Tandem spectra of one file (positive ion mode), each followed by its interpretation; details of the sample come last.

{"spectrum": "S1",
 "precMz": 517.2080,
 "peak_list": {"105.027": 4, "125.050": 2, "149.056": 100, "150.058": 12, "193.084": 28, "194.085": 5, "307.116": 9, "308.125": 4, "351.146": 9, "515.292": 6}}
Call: Best ion formula, uncertain: C27H33O10+. Some main peaks are unassigned, so the spectrum may be mixed. Eluted at 4.4 min.

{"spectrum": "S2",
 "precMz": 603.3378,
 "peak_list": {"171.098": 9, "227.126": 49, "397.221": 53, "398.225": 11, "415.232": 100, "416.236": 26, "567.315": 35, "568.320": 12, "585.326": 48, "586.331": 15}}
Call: Best ion formula, uncertain: C30H51O12+. Eluted at 4.0 min.
Peak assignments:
  m/z 585.326 C30H49O11+ (loss of H2O)
  m/z 567.315 C30H47O10+ (loss of 2 H2O)
  m/z 415.232 C21H35O8+
  m/z 397.221 C21H33O7+
  m/z 227.126 C12H19O4+

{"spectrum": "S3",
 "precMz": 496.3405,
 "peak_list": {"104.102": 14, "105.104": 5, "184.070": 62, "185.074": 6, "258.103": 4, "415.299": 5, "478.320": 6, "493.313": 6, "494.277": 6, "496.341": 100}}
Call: Ion formula C24H51NO7P+; adduct and structure open. Eluted at 4.4 min.

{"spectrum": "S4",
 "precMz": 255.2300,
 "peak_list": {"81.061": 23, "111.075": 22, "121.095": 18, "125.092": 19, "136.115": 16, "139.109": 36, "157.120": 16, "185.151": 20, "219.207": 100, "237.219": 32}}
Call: Ion formula C16H31O2+; adduct and structure open. A better scan would help confirm this. Eluted at 4.4 min.

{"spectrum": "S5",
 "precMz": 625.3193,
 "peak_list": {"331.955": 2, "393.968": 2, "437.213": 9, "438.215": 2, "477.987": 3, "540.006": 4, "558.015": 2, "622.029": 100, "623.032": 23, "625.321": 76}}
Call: Best ion formula, uncertain: C30H50NaO12+. This ion alone may not settle the call. Some main peaks are unassigned, so the spectrum may be mixed. Eluted at 4.0 min.

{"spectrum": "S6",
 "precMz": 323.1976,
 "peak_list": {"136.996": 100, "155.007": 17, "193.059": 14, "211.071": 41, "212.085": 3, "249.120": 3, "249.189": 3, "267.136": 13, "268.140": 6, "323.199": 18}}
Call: Best ion formula, uncertain: C15H32O5P+. A better scan would help confirm this. Some main peaks are unassigned, so the spectrum may be mixed. Eluted at 4.4 min.

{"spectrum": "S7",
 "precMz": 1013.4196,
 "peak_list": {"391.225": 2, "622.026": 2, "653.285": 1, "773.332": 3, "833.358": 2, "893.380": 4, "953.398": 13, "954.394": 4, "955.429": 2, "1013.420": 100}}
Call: Best ion formula, uncertain: C46H70NaO23+. A better scan would help confirm this. Confidence 0.72. Eluted at 4.1 min.

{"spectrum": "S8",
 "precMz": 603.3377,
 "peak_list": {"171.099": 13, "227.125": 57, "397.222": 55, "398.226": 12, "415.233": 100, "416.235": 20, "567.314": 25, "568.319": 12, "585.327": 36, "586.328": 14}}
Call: Best ion formula, uncertain: C30H51O12+. Eluted at 4.0 min.
Peak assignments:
  m/z 585.327 C30H49O11+ (loss of H2O)
  m/z 567.314 C30H47O10+ (loss of 2 H2O)
  m/z 415.233 C21H35O8+
  m/z 397.222 C21H33O7+
  m/z 227.125 C12H19O4+
  m/z 171.099 C9H15O3+

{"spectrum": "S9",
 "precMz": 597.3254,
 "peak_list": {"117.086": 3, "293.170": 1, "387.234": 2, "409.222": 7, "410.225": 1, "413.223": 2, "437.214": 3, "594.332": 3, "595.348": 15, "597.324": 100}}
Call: Ion formula C29H50NaO11+; adduct and structure open. A better scan would help confirm this. Eluted at 3.9 min.

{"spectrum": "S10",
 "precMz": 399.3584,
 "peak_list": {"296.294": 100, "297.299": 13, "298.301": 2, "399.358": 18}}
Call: Likely pendecamaine, CCCCCCCCCCCCCCCC(=O)NCCC[N+](C)(C)CC(=O)[O-] or a close isomer (C23H46N2O3, [M+H]+). Confidence 0.80. Eluted at 4.4 min.
Structure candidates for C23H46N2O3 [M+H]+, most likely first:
  pendecamaine, CCCCCCCCCCCCCCCC(=O)NCCC[N+](C)(C)CC(=O)[O-]: 0.80
  other: 0.20
Peak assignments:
  m/z 399.358 C23H47N2O3+ precursor
  m/z 296.294 C19H38NO+

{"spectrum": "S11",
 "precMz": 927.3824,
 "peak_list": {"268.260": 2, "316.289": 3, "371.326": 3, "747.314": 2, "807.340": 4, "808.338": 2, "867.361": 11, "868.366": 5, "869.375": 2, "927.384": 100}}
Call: Losses from the precursor: C2H4O2 to 867.361, C6H12O6 to 747.314. No confident formula. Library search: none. Eluted at 4.0 min.

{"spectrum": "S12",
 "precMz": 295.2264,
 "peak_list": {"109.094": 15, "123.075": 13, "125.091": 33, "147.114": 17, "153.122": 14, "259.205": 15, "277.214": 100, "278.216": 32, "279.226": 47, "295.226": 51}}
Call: Best ion formula, uncertain: C18H31O3+. Some main peaks are unassigned, so the spectrum may be mixed. Eluted at 4.1 min.

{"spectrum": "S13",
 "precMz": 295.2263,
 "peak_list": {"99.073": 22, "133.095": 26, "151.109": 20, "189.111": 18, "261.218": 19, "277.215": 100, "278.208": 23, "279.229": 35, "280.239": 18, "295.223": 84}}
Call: Ion formula C18H31O3+; adduct and structure open. Some main peaks are unassigned, so the spectrum may be mixed. Eluted at 4.0 min.

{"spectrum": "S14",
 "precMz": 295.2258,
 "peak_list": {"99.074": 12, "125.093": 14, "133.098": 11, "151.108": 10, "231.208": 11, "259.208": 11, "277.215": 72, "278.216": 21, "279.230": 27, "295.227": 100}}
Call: Ion formula C18H31O3+; adduct and structure open. Eluted at 4.1 min.

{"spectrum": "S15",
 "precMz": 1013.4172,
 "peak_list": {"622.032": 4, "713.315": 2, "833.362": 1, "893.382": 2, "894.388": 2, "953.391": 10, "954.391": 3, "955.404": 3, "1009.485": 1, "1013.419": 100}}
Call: Best ion formula, uncertain: C46H70NaO23+. A better scan would help confirm this. Confidence 0.72. Eluted at 4.1 min.
Peak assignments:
  m/z 1013.419 C46H70NaO23+ precursor
  m/z 953.391 C44H66NaO21+ (loss of C2H4O2)

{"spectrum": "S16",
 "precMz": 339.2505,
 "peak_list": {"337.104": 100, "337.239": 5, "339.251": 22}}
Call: Best ion formula, uncertain: C18H36NaO4+. Some main peaks are unassigned, so the spectrum may be mixed. Eluted at 4.3 min.

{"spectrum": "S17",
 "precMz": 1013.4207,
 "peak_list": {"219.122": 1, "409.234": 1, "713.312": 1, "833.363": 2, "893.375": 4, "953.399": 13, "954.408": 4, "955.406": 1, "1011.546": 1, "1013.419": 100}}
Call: Best ion formula, uncertain: C46H70NaO23+. A better scan would help confirm this. Confidence 0.72. Eluted at 4.1 min.
Peak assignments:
  m/z 1013.419 C46H70NaO23+ precursor
  m/z 219.122 C10H19O5+

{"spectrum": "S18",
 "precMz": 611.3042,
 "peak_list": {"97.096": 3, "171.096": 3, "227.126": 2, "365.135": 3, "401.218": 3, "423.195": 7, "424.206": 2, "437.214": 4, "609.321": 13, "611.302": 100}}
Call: Ion formula C29H48NaO12+; adduct and structure open. This ion alone may not settle the call. Eluted at 3.9 min.

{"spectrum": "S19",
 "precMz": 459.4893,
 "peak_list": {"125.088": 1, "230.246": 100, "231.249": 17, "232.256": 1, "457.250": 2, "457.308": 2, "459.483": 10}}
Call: Best ion formula, uncertain: C28H63N2O2+. Confidence 0.71. Eluted at 4.0 min.
Peak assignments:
  m/z 459.483 C28H63N2O2+ precursor
  m/z 230.246 C14H32NO+

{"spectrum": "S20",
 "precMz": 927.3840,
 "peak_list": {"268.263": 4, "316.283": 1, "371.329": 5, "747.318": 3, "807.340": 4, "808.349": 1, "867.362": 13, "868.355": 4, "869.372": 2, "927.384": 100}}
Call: Losses from the precursor: C2H4O2 to 867.362, C6H12O6 to 747.318. No confident formula. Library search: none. Eluted at 4.0 min.

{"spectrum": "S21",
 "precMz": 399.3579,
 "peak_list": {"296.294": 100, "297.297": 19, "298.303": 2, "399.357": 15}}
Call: Likely pendecamaine, CCCCCCCCCCCCCCCC(=O)NCCC[N+](C)(C)CC(=O)[O-] or a close isomer (C23H46N2O3, [M+H]+). Class: Carboxylic acids and derivatives. Confidence 0.80. Eluted at 4.4 min.
Structure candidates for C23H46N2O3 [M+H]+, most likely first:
  pendecamaine, CCCCCCCCCCCCCCCC(=O)NCCC[N+](C)(C)CC(=O)[O-]: 0.80
  other: 0.20
Peak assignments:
  m/z 399.357 C23H47N2O3+ precursor
  m/z 296.294 C19H38NO+

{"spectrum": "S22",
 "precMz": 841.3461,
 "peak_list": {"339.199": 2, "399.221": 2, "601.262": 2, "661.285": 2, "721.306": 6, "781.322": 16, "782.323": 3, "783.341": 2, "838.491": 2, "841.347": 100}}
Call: Losses from the precursor: C2H4O2 to 781.322, C6H12O6 to 661.285. No confident formula. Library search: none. Eluted at 3.9 min.

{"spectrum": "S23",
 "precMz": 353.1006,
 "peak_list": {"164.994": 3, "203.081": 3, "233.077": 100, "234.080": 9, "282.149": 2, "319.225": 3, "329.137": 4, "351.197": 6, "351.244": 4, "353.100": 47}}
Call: Ion C18H18NaO6+, likely [M+Na]+ of C18H18O6; structure open. A better scan would help confirm this. Confidence 0.84. Eluted at 4.3 min.
Structure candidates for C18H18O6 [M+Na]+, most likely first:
  O=C(OCCOCCOC(=O)c1ccccc1O)c1ccccc1 (in silico): 0.18
  other: 0.82

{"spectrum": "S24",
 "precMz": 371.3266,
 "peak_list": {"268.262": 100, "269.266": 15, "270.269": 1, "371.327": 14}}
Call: Best ion formula, uncertain: C21H43N2O3+. Confidence 0.77. Eluted at 4.0 min.
Peak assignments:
  m/z 371.327 C21H43N2O3+ precursor
  m/z 268.262 C17H34NO+

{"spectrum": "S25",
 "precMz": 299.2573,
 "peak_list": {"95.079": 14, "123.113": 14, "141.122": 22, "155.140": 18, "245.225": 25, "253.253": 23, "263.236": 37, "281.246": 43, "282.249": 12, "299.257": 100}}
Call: Ion formula C18H35O3+; adduct and structure open. Eluted at 4.2 min.

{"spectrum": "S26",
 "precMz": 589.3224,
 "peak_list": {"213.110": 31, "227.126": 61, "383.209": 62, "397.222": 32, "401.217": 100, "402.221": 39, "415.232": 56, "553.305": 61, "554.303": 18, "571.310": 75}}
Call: Best ion formula, uncertain: C29H49O12+. Eluted at 3.9 min.
Peak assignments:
  m/z 571.310 C29H47O11+ (loss of H2O)
  m/z 415.232 C21H35O8+
  m/z 401.217 C20H33O8+
  m/z 397.222 C21H33O7+
  m/z 227.126 C12H19O4+
  m/z 213.110 C11H17O4+

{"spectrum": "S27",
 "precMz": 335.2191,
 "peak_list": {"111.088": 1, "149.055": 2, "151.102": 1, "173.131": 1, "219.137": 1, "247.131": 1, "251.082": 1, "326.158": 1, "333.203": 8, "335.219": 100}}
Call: Best ion formula, uncertain: C18H32NaO4+. A better scan would help confirm this. Eluted at 4.0 min.

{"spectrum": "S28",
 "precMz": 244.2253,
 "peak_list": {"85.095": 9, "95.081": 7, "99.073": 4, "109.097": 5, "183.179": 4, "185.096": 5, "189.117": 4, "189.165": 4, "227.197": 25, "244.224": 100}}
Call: Ion formula C14H30NO2+; adduct and structure open. A better scan would help confirm this. Eluted at 4.1 min.

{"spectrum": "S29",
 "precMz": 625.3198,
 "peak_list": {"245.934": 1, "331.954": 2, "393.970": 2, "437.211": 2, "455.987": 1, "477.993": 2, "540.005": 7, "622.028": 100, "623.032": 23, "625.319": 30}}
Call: Best ion formula, uncertain: C30H50NaO12+. This ion alone may not settle the call. Some main peaks are unassigned, so the spectrum may be mixed. Eluted at 4.0 min.

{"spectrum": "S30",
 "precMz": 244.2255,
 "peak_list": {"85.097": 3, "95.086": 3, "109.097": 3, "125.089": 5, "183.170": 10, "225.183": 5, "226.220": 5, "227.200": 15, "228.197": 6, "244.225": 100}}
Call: Likely N-lauroylethanolamine, CCCCCCCCCCCC(=O)NCCO or a close isomer (C14H29NO2, [M+H]+). Eluted at 4.1 min.

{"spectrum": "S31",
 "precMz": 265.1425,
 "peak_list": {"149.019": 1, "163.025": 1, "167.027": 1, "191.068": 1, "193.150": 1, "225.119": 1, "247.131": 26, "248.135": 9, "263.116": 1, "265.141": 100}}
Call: Ion C15H21O4+, likely [M+H]+ of C15H20O4; structure open. Confidence 0.74. Eluted at 4.3 min.
Structure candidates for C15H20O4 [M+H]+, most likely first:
  Gamma-CEHC, Cc1c(O)cc2c(c1C)OC(C)(CCC(=O)O)CC2: 0.14
  O=C(O)c1cc(O)c2c(c1O)CCCCCCCC2: 0.03
  other: 0.83
Peak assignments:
  m/z 265.141 C15H21O4+ precursor
  m/z 247.131 C15H19O3+ (loss of H2O)
  m/z 191.068 C11H11O3+ (loss of C4H10O)

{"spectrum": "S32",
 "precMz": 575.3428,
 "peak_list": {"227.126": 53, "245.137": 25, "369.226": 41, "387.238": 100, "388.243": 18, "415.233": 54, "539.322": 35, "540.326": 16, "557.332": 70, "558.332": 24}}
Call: Best ion formula, uncertain: C29H51O11+. Eluted at 3.9 min.
Peak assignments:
  m/z 557.332 C29H49O10+ (loss of H2O)
  m/z 539.322 C29H47O9+ (loss of 2 H2O)
  m/z 415.233 C21H35O8+
  m/z 387.238 C20H35O7+
  m/z 369.226 C20H33O6+
  m/z 245.137 C12H21O5+
  m/z 227.126 C12H19O4+

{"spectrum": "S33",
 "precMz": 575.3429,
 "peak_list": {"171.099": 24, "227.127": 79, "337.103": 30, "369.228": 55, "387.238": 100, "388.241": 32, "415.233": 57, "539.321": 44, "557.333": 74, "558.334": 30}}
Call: Best ion formula, uncertain: C29H51O11+. Eluted at 3.9 min.
Peak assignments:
  m/z 557.333 C29H49O10+ (loss of H2O)
  m/z 539.321 C29H47O9+ (loss of 2 H2O)
  m/z 415.233 C21H35O8+
  m/z 387.238 C20H35O7+
  m/z 369.228 C20H33O6+
  m/z 227.127 C12H19O4+

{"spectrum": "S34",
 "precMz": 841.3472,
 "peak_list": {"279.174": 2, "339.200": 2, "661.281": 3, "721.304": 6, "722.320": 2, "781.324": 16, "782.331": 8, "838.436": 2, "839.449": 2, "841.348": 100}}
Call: Losses from the precursor: C2H4O2 to 781.324, C6H12O6 to 661.281. No confident formula. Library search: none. Eluted at 4.0 min.

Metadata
Organism or sample type: Homo sapiens
Instrument: maXis
Clinical group: healthy
Material: skin
Project: DrugMetabolism
MassIVE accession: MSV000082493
